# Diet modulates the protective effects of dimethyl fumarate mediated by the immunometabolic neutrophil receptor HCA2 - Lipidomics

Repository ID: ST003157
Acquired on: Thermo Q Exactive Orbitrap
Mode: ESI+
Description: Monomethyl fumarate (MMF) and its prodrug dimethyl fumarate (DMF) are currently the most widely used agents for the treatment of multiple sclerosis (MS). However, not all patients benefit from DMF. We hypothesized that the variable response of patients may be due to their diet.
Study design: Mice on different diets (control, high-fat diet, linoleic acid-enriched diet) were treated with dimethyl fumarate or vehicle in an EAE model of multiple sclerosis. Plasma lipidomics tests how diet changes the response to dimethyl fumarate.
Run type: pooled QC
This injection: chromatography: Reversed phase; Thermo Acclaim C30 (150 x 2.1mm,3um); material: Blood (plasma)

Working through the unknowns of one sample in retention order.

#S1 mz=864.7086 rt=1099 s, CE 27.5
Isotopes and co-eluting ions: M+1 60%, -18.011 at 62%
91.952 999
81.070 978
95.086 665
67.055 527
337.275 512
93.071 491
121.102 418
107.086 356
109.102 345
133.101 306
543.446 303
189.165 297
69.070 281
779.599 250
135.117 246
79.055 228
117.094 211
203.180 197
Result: Ion formula C55H94NO6+; adduct and structure open.
Annotated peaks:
  67.055 C5H7+
  69.070 C5H9+
  79.055 C6H7+
  81.070 C6H9+
  93.071 C7H9+
  95.086 C7H11+
  107.086 C8H11+
  109.102 C8H13+
  121.102 C9H13+
  133.101 C10H13+
  135.117 C10H15+
  189.165 C14H21+
  203.180 C15H23+
  337.275 C21H37O3+

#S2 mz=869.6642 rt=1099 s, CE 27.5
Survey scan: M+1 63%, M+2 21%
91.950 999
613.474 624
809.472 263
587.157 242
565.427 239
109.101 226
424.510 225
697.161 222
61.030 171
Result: Ion formula C55H90NaO6+; adduct and structure open. This ion alone may not settle the call.

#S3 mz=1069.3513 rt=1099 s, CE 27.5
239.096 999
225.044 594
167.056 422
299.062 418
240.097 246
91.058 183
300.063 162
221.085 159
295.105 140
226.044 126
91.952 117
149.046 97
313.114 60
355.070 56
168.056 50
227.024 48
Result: Likely siloxane background ion.

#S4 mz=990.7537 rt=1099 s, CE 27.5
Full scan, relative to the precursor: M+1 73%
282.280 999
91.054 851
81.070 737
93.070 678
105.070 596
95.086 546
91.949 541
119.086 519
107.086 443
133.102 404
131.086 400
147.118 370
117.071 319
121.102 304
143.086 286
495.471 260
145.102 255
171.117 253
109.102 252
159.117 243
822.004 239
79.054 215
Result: Ion formula probably C65H100NO6+.
Annotated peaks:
  79.054 C6H7+
  81.070 C6H9+
  91.054 C7H7+
  93.070 C7H9+
  95.086 C7H11+
  105.070 C8H9+
  107.086 C8H11+
  109.102 C8H13+
  117.071 C9H9+
  119.086 C9H11+
  121.102 C9H13+
  131.086 C10H11+
  133.102 C10H13+
  143.086 C11H11+
  145.102 C11H13+
  147.118 C11H15+
  159.117 C12H15+
  171.117 C13H15+
  282.280 C18H36NO+

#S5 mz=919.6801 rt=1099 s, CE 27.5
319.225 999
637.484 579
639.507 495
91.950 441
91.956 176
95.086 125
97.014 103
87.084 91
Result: Ion formula probably C59H92NaO6+. The spectrum may be mixed.
Annotated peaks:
  95.086 C7H11+
  97.014 CH5O5+
  319.225 C18H32NaO3+

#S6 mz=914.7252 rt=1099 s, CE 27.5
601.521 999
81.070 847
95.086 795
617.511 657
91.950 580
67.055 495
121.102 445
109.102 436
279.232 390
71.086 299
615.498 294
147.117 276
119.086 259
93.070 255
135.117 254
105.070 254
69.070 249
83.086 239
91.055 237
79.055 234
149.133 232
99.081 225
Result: C59H96NO6+; most likely C59H92O6 as [M+NH4]+. No structure assigned. This scan alone may not settle the call. The spectrum may be mixed.
Annotated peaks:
  67.055 C5H7+
  69.070 C5H9+
  71.086 C5H11+
  79.055 C6H7+
  81.070 C6H9+
  83.086 C6H11+
  91.055 C7H7+
  93.070 C7H9+
  95.086 C7H11+
  99.081 C6H11O+
  105.070 C8H9+
  109.102 C8H13+
  119.086 C9H11+
  121.102 C9H13+
  135.117 C10H15+
  147.117 C11H15+
  149.133 C11H17+
  279.232 C18H31O2+
  601.521 C39H69O4+
  615.498 C39H67O5+

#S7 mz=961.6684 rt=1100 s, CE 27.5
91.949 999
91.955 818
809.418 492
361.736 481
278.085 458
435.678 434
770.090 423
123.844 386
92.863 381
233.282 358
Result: Ion formula probably C61H94KO6+. This ion alone may not settle the call. Some main peaks are unassigned, so the spectrum may be mixed.

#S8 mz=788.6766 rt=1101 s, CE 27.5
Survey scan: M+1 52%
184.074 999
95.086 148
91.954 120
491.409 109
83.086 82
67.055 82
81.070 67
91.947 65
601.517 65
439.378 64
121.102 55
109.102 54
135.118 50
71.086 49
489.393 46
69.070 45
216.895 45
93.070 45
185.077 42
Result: By mass alone: 135.118 C10H15+, 121.102 C9H13+, 109.102 C8H13+, 95.086 C7H11+, 83.086 C6H11+, 81.070 C6H9+, 67.055 C5H7+.
